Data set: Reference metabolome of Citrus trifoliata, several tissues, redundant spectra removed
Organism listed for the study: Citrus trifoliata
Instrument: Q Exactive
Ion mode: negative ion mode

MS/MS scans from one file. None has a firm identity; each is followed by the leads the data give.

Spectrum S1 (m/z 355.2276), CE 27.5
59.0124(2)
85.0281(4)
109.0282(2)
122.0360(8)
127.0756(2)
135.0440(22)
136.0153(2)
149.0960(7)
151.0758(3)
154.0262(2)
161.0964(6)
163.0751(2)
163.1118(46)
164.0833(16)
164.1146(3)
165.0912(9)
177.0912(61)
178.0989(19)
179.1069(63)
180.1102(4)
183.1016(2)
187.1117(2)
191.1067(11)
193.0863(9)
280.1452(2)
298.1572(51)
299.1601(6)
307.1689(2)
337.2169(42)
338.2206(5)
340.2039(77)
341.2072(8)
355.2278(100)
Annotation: Losses from the precursor: H2O to 337.2169. Fragments with one fitting formula: 122.0360 C5H4N3O-. No formula scored well. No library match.

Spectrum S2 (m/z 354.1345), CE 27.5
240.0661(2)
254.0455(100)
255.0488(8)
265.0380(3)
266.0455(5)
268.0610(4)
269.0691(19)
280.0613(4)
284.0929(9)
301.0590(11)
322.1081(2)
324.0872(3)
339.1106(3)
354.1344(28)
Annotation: [M-H]- of C20H21NO5; a weak lead is Marshmine, C=C(C)C(O)Cc1c(OC)cc(O)c2c(=O)c3cccc(O)c3n(C)c12 or something close to it. Estimated probability 0.51.
Ranked candidates for C20H21NO5 [M-H]-: Marshmine, C=C(C)C(O)Cc1c(OC)cc(O)c2c(=O)c3cccc(O)c3n(C)c12: 0.28 | something else: 0.72
Peaks: m/z 254.0455 C14H8NO4- loss of C6H12O | m/z 266.0455 C15H8NO4- loss of C5H12O | m/z 268.0610 C15H10NO4- loss of C5H10O | m/z 269.0691 C15H11NO4-• | m/z 284.0929 C16H14NO4- loss of C4H6O | m/z 354.1344 C20H20NO5- (precursor)

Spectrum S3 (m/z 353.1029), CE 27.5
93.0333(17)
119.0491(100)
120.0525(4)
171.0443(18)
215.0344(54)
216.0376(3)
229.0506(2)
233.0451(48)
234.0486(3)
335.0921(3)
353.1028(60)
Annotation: The ion is C20H17O6-.

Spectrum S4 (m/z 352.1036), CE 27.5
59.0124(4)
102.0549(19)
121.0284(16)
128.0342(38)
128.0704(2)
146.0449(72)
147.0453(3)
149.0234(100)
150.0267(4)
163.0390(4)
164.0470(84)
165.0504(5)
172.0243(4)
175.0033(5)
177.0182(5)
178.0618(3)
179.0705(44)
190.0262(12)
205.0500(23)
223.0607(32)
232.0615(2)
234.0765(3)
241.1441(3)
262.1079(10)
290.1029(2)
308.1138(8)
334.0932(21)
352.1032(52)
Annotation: Losses from the precursor: H2O to 334.0932, C5H7NO3 to 223.0607, C8H13NO5 to 149.0234. No formula scored well. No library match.

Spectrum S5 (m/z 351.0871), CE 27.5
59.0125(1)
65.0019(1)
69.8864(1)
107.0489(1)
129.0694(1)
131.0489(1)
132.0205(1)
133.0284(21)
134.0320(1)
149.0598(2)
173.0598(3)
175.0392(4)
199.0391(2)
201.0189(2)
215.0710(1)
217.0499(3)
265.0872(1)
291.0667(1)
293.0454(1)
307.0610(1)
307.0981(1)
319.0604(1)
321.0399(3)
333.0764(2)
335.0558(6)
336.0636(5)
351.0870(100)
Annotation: The ion is C20H15O6-.

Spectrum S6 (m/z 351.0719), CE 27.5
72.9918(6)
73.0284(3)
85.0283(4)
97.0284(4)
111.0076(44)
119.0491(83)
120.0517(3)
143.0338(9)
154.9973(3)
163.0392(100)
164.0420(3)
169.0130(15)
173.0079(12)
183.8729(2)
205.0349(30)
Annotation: Likely formula C16H16O9 ([M-H]-, ion C16H15O9-).

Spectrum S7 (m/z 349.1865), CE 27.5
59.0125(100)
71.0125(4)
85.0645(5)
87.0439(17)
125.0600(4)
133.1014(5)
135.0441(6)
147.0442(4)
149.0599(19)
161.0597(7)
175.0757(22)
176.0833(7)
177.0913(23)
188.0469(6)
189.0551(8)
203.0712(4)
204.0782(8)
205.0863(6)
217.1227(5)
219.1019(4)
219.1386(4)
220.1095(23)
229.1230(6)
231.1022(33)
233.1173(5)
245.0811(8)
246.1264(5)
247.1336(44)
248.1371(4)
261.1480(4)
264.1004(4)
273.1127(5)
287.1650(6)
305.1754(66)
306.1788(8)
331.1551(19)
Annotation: Best ion formula, uncertain: C16H29O8-.

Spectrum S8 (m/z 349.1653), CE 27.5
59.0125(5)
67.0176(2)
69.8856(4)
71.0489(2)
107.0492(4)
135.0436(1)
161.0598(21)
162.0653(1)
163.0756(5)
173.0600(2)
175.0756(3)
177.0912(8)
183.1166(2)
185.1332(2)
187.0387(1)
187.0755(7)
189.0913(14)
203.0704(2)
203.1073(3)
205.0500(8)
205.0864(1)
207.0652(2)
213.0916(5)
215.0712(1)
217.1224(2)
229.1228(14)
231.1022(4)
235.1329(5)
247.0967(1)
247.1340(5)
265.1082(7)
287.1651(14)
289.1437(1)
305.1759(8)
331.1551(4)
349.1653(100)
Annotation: Likely formula C19H26O6 ([M-H]-, ion C19H25O6-).
